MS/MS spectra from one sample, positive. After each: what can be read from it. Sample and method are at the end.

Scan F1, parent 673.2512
strong (>30%): 57.0706 [C4H9+] 85.0652 [C5H9O+] 127.0389 [C6H7O3+] 247.1171 [C11H19O6+] 285.1847 [C19H25O2+]
medium (5-30%): 69.0342 [C4H5O+] 145.0492 [C6H9O4+] 211.0968 [C11H15O4+] 229.1062 [C11H17O5+] 267.1740 [C19H23O+] 283.1685 [C19H23O2+] 329.1745 [C20H25O4+] 347.1848 [C20H27O5+]
weak (<5%): 97.0286 [C5H5O2+]
Annotation: Ion formula probably C31H45O14S+. Class: Prenol lipids. Confidence 0.87. tR 5.7 min.

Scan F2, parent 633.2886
strong (>30%): 287.1096 [C11H20NaO7+] 589.2971 [C30H46NaO10+ (CO2 lost)]
medium (5-30%): 571.2869 [C30H44NaO9+ (CH2O3 lost)] 633.2872 [precursor]
Annotation: Tentatively 3',4'-Didesulfo-4-carboxyatractyloside, C=C1C2CCC3C4(C)CC(OC5OC(CO)C(O)C(O)C5OC(=O)CC(C)C)CC(C(=O)O)(C(=O)O)C4CCC3(C2)C1O or a related isomer (C31H46O12, [M+Na]+). Confidence 0.51. tR 5.7 min.
Chance of each structure for C31H46O12 [M+Na]+: 0.39 3',4'-Didesulfo-4-carboxyatractyloside, C=C1C2CCC3C4(C)CC(OC5OC(CO)C(O)C(O)C5OC(=O)CC(C)C)CC(C(=O)O)(C(=O)O)C4CCC3(C2)C1O; 0.61 something else

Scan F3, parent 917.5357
strong (>30%): 621.2330 [C34H37O11+] 639.2422 [C34H39O12+] 899.5302 [C54H75O11+ (H2O lost)]
medium (5-30%): 517.2222 [C31H33O7+] 551.2245 [C31H35O9+] 552.2337 [C31H36O9+•] 561.2102 [C32H33O9+] 579.2174 595.2550 [C33H39O10+] 607.2411 611.2466 [C33H39O11+] 620.2247 638.2280 885.5471
Annotation: Ion formula probably C54H77O12+. Another ion of the same compound would help confirm this. Confidence 0.51. tR 8.0 min.

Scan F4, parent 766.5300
strong (>30%): 71.0861 [C5H11+] 89.0600 [C4H9O2+] 133.0857 [C6H13O3+] 247.2053 [C17H27O+] 291.2312 [C19H31O2+]
medium (5-30%): 57.0705 [C4H9+] 85.1015 [C6H13+] 87.0444 [C4H7O2+] 131.0700 [C6H11O3+] 147.0802 [C10H11O+] 165.0905 [C10H13O2+] 177.1118 [C8H17O4+] 195.0028 766.5306 [precursor]
Annotation: Tentatively CCCCCCCCCc1ccc(OCCOCCOCCOCCOCCOCCOCCOCCOCCOCCOCCOCCO)cc1 or a related isomer (C39H72O13, [M+NH4]+). Confidence 0.52. tR 8.4 min.
Chance of each structure for C39H72O13 [M+NH4]+: 0.33 CCCCCCCCCc1ccc(OCCOCCOCCOCCOCCOCCOCCOCCOCCOCCOCCOCCO)cc1; 0.04 CCCCCCC(C)(C)c1ccc(OCCOCCOCCOCCOCCOCCOCCOCCOCCOCCOCCOCCO)cc1; 0.63 something else

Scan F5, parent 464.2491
strong (>30%): 87.0444 [C4H7O2+] 93.0702 [C7H9+] 97.0287 [C5H5O2+] 115.0390 [C5H7O3+] 133.0494 [C5H9O4+] 135.1166 [C10H15+]
medium (5-30%): 69.0341 [C4H5O+] 79.0547 [C6H7+] 85.0287 [C4H5O2+] 107.0856 [C8H11+] 127.0388 [C6H7O3+] 145.0494 [C6H9O4+] 150.0759 [C5H12NO4+] 177.1267 [C12H17O+]
Annotation: Tentatively CC1(C)C2C=C(COC3OC(COC4OCC(O)(CO)C4O)C(O)C(O)C3O)CC1C2 or a related isomer (C21H34O10, [M+NH4]+). Class: Prenol lipids. Confidence 0.51. tR 5.3 min.
Chance of each structure for C21H34O10 [M+NH4]+: 0.07 CC1(C)C2CC=C(COC3OC(COC4OCC(O)(CO)C4O)C(O)C(O)C3O)C1C2; 0.06 CC1(C)C2CC=C(COC3OC(COC4OC(CO)C(O)C4O)C(O)C(O)C3O)C1C2; 0.06 CC1(C)C2C=C(COC3OC(COC4OCC(O)(CO)C4O)C(O)C(O)C3O)CC1C2; 0.05 CC1(C)C2CC=C(COC3OC(COC4OCC(O)C(O)C4O)C(O)C(O)C3O)C1C2; 0.76 something else

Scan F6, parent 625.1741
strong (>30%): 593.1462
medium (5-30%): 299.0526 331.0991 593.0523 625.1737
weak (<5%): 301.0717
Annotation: Ion formula probably C28H33O16+. This scan alone may not settle the call. tR 5.2 min.

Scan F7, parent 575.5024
strong (>30%): 81.0702 [C6H9+] 95.0858 [C7H11+] 575.5002 [precursor]
medium (5-30%): 57.0705 [C4H9+] 67.0548 [C5H7+] 69.0705 [C5H9+] 71.0860 [C5H11+] 83.0859 [C6H11+] 85.1015 [C6H13+] 97.1016 [C7H13+] 109.1014 [C8H13+] 121.1014 [C9H13+] 123.1167 [C9H15+] 239.2368 [C16H31O+]
Annotation: Likely formula C37H68O5 ([M+H-H2O]+, ion C37H67O4+). Confidence 0.81. tR 7.4 min.

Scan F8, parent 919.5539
strong (>30%): 581.2391 [C33H33N4O6+] 641.2591 [C35H37N4O8+] 919.5519 [precursor]
medium (5-30%): 339.0966 [C18H15N2O5+] 367.0920 [C19H15N2O6+] 385.1024 [C19H17N2O7+] 458.1720 567.2209 [C32H31N4O6+] 591.2225 [C34H31N4O6+] 605.2363 [C35H33N4O6+] 609.2336 [C34H33N4O7+] 623.2490 [C35H35N4O7+] 640.2468 886.5562
Annotation: Likely formula C55H74N4O8 ([M+H]+, ion C55H75N4O8+). Class: Tetrapyrroles and derivatives. This scan alone may not settle the call. Confidence 0.76. tR 8.2 min.
Chance of each structure for C55H74N4O8 [M+H]+: 0.09 CCC1=C(C=O)c2cc3[nH]c(cc4nc(c5c6[nH]c(cc1n2)c(C)c6C(=O)C5C(=O)OC)C(CCC(=O)OCC=C(C)CCCC(C)CCCC(C)CCCC(C)C)C4C)c(C)c3C(O)CO (in silico); 0.04 CCC1=C(C)C2=CC3=NC(=C(C)C3=C(C)O)C=C3NC(=C4C5=NC(=CC1=N2)C(C)=C5C(=O)OC4(O)C(=O)OC)C(CCC(=O)OCC=C(C)CCCC(C)CCCC(C)CCCC(C)C)C3C; 0.87 something else

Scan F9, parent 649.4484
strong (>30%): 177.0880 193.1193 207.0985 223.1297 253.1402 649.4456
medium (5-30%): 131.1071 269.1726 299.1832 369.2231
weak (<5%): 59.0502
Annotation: Ranked ion formulas (unconfirmed): C32H66NaO11+ (82% of fragment height). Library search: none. tR 7.4 min.

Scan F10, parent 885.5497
strong (>30%): 547.2327 [C33H31N4O4+] 607.2535 [C35H35N4O6+]
medium (5-30%): 579.2588 [C34H35N4O5+] 606.2455 [C35H34N4O6+•] 857.5576 [C54H73N4O5+ (CO lost)] 885.5491 [precursor]
Annotation: Tentatively Pheophytin-b, C=Cc1c(C)c2cc3nc(c4c5[nH]c(cc6nc(cc1[nH]2)C(C=O)=C6CC)c(C)c5C(=O)C4C(=O)OC)C(CCC(=O)OCC=C(C)CCCC(C)CCCC(C)CCCC(C)C)C3C or a related isomer (C55H72N4O6, [M+H]+). Confidence 0.67. tR 8.2 min.
Chance of each structure for C55H72N4O6 [M+H]+: 0.67 Pheophytin-b, C=Cc1c(C)c2cc3nc(c4c5[nH]c(cc6nc(cc1[nH]2)C(C=O)=C6CC)c(C)c5C(=O)C4C(=O)OC)C(CCC(=O)OCC=C(C)CCCC(C)CCCC(C)CCCC(C)C)C3C; 0.33 something else

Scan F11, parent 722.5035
strong (>30%): 71.0861 [C5H11+] 89.0600 [C4H9O2+] 133.0857 [C6H13O3+] 291.2307 [C19H31O2+]
medium (5-30%): 57.0706 [C4H9+] 85.1016 [C6H13+] 87.0444 [C4H7O2+] 121.0647 [C8H9O+] 131.0703 [C6H11O3+] 147.0801 [C10H11O+] 175.0958 [C8H15O4+] 177.1116 [C8H17O4+] 247.2050 [C17H27O+] 335.2588 [C21H35O3+]
Annotation: Tentatively CCCCCCCCCc1ccc(OCCOCCOCCOCCOCCOCCOCCOCCOCCOCCOCCO)cc1 or a related isomer (C37H68O12, [M+NH4]+). Class: Phenol ethers. Confidence 0.53. tR 8.4 min.
Chance of each structure for C37H68O12 [M+NH4]+: 0.37 CCCCCCCCCc1ccc(OCCOCCOCCOCCOCCOCCOCCOCCOCCOCCOCCO)cc1; 0.11 CCCCCCC(C)(C)c1ccc(OCCOCCOCCOCCOCCOCCOCCOCCOCCOCCOCCO)cc1; 0.06 CCC(C)CCC(CC)c1ccc(OCCOCCOCCOCCOCCOCCOCCOCCOCCOCCOCCO)cc1; 0.46 something else

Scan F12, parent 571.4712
strong (>30%): 69.0704 [C5H9+] 83.0859 [C6H11+] 97.1014 [C7H13+] 571.4708 [precursor]
medium (5-30%): 55.0549 [C4H7+] 67.0548 [C5H7+] 79.0547 [C6H7+] 81.0702 [C6H9+] 93.0701 [C7H9+] 95.0858 [C7H11+] 107.0856 [C8H11+] 111.1168 [C8H15+] 121.1011 [C9H13+] 135.1167 [C10H15+]
Annotation: Ion formula probably C37H63O4+. tR 8.5 min.

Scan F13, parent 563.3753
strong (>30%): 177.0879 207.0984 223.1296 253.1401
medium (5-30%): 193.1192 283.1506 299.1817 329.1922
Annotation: Ranked ion formulas (unconfirmed): C27H56NaO10+ (86% of fragment height). If right, neutral C27H56O10, [M+Na]+. Under C27H56NaO10+: fragment formulas: 329.1922 C15H30NaO6+, 299.1817 C14H28NaO5+. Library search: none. tR 8.5 min.

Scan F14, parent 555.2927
strong (>30%): 155.0100 [C3H8O5P+] 313.2729 [C19H37O3+]
medium (5-30%): 57.0705 [C4H9+] 71.0864 [C5H11+] 83.0859 [C6H11+] 95.0859 [C7H11+] 97.1012 [C7H13+] 98.9844 [H4O4P+] 109.0284 [C6H5O2+] 239.2363 [C16H31O+] 337.6501
weak (<5%): 85.1016 [C6H13+] 266.0703 375.2752
Annotation: Likely the lipid LPI 16:0 (C25H49O12P, [M+H-H2O]+). Confidence 0.71. tR 7.0 min.

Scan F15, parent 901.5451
strong (>30%): 563.2277 [C33H31N4O5+] 623.2485 [C35H35N4O7+]
medium (5-30%): 545.2175 [C33H29N4O4+] 591.2238 [C34H31N4O6+] 605.2379 [C35H33N4O6+] 622.2404 [C35H34N4O7+•] 901.5440 [precursor]
weak (<5%): 547.2339 [C33H31N4O4+]
Annotation: Tentatively C=CC1=C(C)C2=NC1=CC1=NC(=C(CC)C1=CO)C=c1[nH]c3c(c1C)C(=O)C(O)(C(=O)OC)C=3C1=NC(=C2)C(C)C1CCC(=O)OCC=C(C)CCCC(C)CCCC(C)CCCC(C)C or a related isomer (C55H72N4O7, [M+H]+). Confidence 0.51. tR 7.7 min.
Chance of each structure for C55H72N4O7 [M+H]+: 0.51 C=CC1=C(C)C2=NC1=CC1=NC(=C(CC)C1=CO)C=c1[nH]c3c(c1C)C(=O)C(O)(C(=O)OC)C=3C1=NC(=C2)C(C)C1CCC(=O)OCC=C(C)CCCC(C)CCCC(C)CCCC(C)C; 0.49 something else

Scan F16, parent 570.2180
strong (>30%): 107.0492 [C7H7O+]
medium (5-30%): 85.0288 [C4H5O2+] 91.0546 [C7H7+] 127.0390 [C6H7O3+] 145.0496 [C6H9O4+]
weak (<5%): 97.0287 [C5H5O2+]
Annotation: Tentatively O=C(OCc1ccccc1)c1ccccc1OC1OC(COC2OC(CO)C(O)C(O)C2O)C(O)C(O)C1O or a related isomer (C26H32O13, [M+NH4]+). Confidence 0.51. tR 5.2 min.
Chance of each structure for C26H32O13 [M+NH4]+: 0.17 O=C(OCc1ccccc1)c1ccccc1OC1OC(COC2OC(CO)C(O)C(O)C2O)C(O)C(O)C1O; 0.83 something else

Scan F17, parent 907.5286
strong (>30%): 553.2199 [C33H30N4NaO3+]
medium (5-30%): 579.2227 629.2365 907.5399 [precursor]
Annotation: Ion formula probably C55H72N4NaO6+. Confidence 0.63. tR 8.3 min.
Chance of each structure for C55H72N4O6 [M+Na]+: 0.30 Pheophytin-b, C=Cc1c(C)c2cc3nc(c4c5[nH]c(cc6nc(cc1[nH]2)C(C=O)=C6CC)c(C)c5C(=O)C4C(=O)OC)C(CCC(=O)OCC=C(C)CCCC(C)CCCC(C)CCCC(C)C)C3C; 0.70 something else

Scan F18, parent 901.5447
strong (>30%): 563.2276 [C33H31N4O5+] 623.2484 [C35H35N4O7+]
medium (5-30%): 545.2157 [C33H29N4O4+] 591.2204 [C34H31N4O6+] 605.2386 [C35H33N4O6+] 622.2404 [C35H34N4O7+•] 901.5421 [precursor]
weak (<5%): 547.2302
Annotation: Tentatively C=CC1=C(C)C2=NC1=CC1=NC(=C(CC)C1=CO)C=c1[nH]c3c(c1C)C(=O)C(O)(C(=O)OC)C=3C1=NC(=C2)C(C)C1CCC(=O)OCC=C(C)CCCC(C)CCCC(C)CCCC(C)C or a related isomer (C55H72N4O7, [M+H]+). Confidence 0.51. tR 8.2 min.
Chance of each structure for C55H72N4O7 [M+H]+: 0.51 C=CC1=C(C)C2=NC1=CC1=NC(=C(CC)C1=CO)C=c1[nH]c3c(c1C)C(=O)C(O)(C(=O)OC)C=3C1=NC(=C2)C(C)C1CCC(=O)OCC=C(C)CCCC(C)CCCC(C)CCCC(C)C; 0.49 something else

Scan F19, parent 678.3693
strong (>30%): 273.2208 [C19H29O+]
medium (5-30%): 85.0287 [C4H5O2+] 97.0285 [C5H5O2+] 127.0388 [C6H7O3+] 145.0492 [C6H9O4+] 163.0598 [C6H11O5+] 255.2099 [C19H27+] 291.2307 [C19H31O2+] 301.2158 [C20H29O2+] 319.2254 [C20H31O3+] 511.3335 547.8502
weak (<5%): 103.9029 607.2324
Annotation: Tentatively CC1(C(=O)OC2OC(CO)C(O)C(O)C2O)CCCC2(C)C3CCC4CC3(CCC12)CC4(CO)OC1OC(CO)C(O)C(O)C1O or a related isomer (C32H52O14, [M+NH4]+). Class: Prenol lipids. Confidence 0.51. tR 5.2 min.
Chance of each structure for C32H52O14 [M+NH4]+: 0.23 CC1(C(=O)OC2OC(COC3OC(CO)C(O)C(O)C3O)C(O)C(O)C2O)CCCC2(C)C3CCC4CC3(CCC12)CC4(O)CO; 0.07 CC1(C(=O)OC2OC(CO)C(O)C(O)C2OC2OC(CO)C(O)C(O)C2O)CCCC2(C)C3CCC4CC3(CCC12)CC4(O)CO (in silico); 0.04 CC1(C(=O)OC2OC(CO)C(O)C(O)C2O)CCCC2(C)C3CCC4CC3(CCC12)CC4(CO)OC1OC(CO)C(O)C(O)C1O; 0.66 something else

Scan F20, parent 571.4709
strong (>30%): 69.0704 [C5H9+] 83.0860 [C6H11+] 97.1014 [C7H13+] 571.4713 [precursor]
medium (5-30%): 55.0549 [C4H7+] 57.0706 [C4H9+] 67.0548 [C5H7+] 79.0547 [C6H7+] 81.0702 [C6H9+] 93.0702 [C7H9+] 95.0858 [C7H11+] 107.0856 [C8H11+] 111.1167 [C8H15+] 121.1011 [C9H13+]
Annotation: Ion formula probably C37H63O4+. tR 7.9 min.

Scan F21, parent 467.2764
strong (>30%): 155.0101 [C3H8O5P+] 313.2726 [C19H37O3+ (C3H7O5P lost)]
medium (5-30%): 57.0706 [C4H9+] 71.0861 [C5H11+] 81.0704 [C6H9+] 83.0859 [C6H11+] 85.1015 [C6H13+] 95.0857 [C7H11+] 109.1013 [C8H13+] 239.2363 [C16H31O+] 449.2666 [C22H42O7P+ (H2O lost)]
weak (<5%): 67.0548 [C5H7+]
Annotation: Ion formula probably C22H44O8P+. Confidence 0.68. tR 7.3 min.

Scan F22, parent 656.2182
strong (>30%): 85.0288 [C4H5O2+] 105.0183 [C3H5O4+] 107.0493 [C7H7O+] 127.0387 [C6H7O3+] 145.0491 [C6H9O4+]
medium (5-30%): 87.0083 [C3H3O3+] 91.0546 [C7H7+] 97.0287 [C5H5O2+] 99.0444 [C5H7O2+] 109.0285 [C6H5O2+] 159.0287 [C6H7O5+] 189.0390 [C7H9O6+] 213.0393 [C9H9O6+] 231.0488 [C9H11O7+]
Annotation: Ion formula probably C29H38NO16+. Confidence 0.84. tR 5.4 min.

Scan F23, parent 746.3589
strong (>30%): 105.0183 [C3H5O4+] 127.0390 [C6H7O3+] 255.2092 301.2159 [C20H29O2+]
medium (5-30%): 85.0287 [C4H5O2+] 109.0286 [C6H5O2+] 145.0494 [C6H9O4+] 145.1019 [C11H13+] 205.1498 213.0384 [C9H9O6+] 231.0494 [C9H11O7+] 249.0584 676.0847 734.2653
Annotation: Likely formula C35H52O16 ([M+NH4]+, ion C35H56NO16+). Class: Prenol lipids. This scan alone may not settle the call. Confidence 0.88. tR 5.4 min.

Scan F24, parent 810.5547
strong (>30%): 87.0444 [C4H7O2+] 89.0601 [C4H9O2+] 133.0857 [C6H13O3+] 291.2310 [C19H31O2+]
medium (5-30%): 57.0706 [C4H9+] 71.0860 [C5H11+] 85.1015 [C6H13+] 131.0700 [C6H11O3+] 165.0907 [C10H13O2+] 175.0961 [C8H15O4+] 177.1118 [C8H17O4+] 221.1386 [C10H21O5+] 247.2049 [C17H27O+] 335.2568 [C21H35O3+]
Annotation: Tentatively CCCCCCCCCc1ccc(OCCOCCOCCOCCOCCOCCOCCOCCOCCOCCOCCOCCOCCO)cc1 or a related isomer (C41H76O14, [M+NH4]+). Confidence 0.52. tR 8.4 min.
Chance of each structure for C41H76O14 [M+NH4]+: 0.23 CCCCCCCCCc1ccc(OCCOCCOCCOCCOCCOCCOCCOCCOCCOCCOCCOCCOCCO)cc1; 0.05 CCCCCCC(C)(C)c1ccc(OCCOCCOCCOCCOCCOCCOCCOCCOCCOCCOCCOCCOCCO)cc1; 0.05 CCC(C)CCC(CC)c1ccc(OCCOCCOCCOCCOCCOCCOCCOCCOCCOCCOCCOCCOCCO)cc1; 0.03 CCCCCC(C)(CC)c1ccc(OCCOCCOCCOCCOCCOCCOCCOCCOCCOCCOCCOCCOCCO)cc1; 0.64 something else

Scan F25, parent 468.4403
strong (>30%): 368.3513 [C23H46NO2+ (C6H12O lost)] 468.4400 [precursor]
medium (5-30%): 62.0607 [C2H8NO+] 311.2936 [C20H39O2+ (C9H19NO lost)] 328.3200 [C20H42NO2+ (C9H16O lost)]
weak (<5%): 102.0915 [C5H12NO+]
Annotation: Likely CCCCCCCCCCCCCCCCCC(=O)OCCN1C(C)(C)CC(O)CC1(C)C or a close isomer (C29H57NO3, [M+H]+). Class: Fatty Acyls. Confidence 0.71. tR 7.6 min.
Chance of each structure for C29H57NO3 [M+H]+: 0.71 CCCCCCCCCCCCCCCCCC(=O)OCCN1C(C)(C)CC(O)CC1(C)C; 0.29 something else

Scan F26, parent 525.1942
strong (>30%): 345.1305 [C17H22NaO6+ (C6H12O6 lost)] 525.1940 [precursor]
medium (5-30%): 137.0785 363.1414 [C17H24NaO7+ (C6H10O5 lost)]
weak (<5%): 108.0831 116.8996 133.9528 142.0688 187.0358 [C9H8NaO3+] 189.0509 [C9H10NaO3+] 475.1289 521.2906
Annotation: Likely formula C23H34O12 ([M+Na]+, ion C23H34NaO12+). This scan alone may not settle the call. Confidence 0.79. tR 5.6 min.

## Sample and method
Organism or sample type: Pentas
Instrument: Orbitrap Fusion
Setting: botanical garden, adult live plants
Material: stem
Dataset: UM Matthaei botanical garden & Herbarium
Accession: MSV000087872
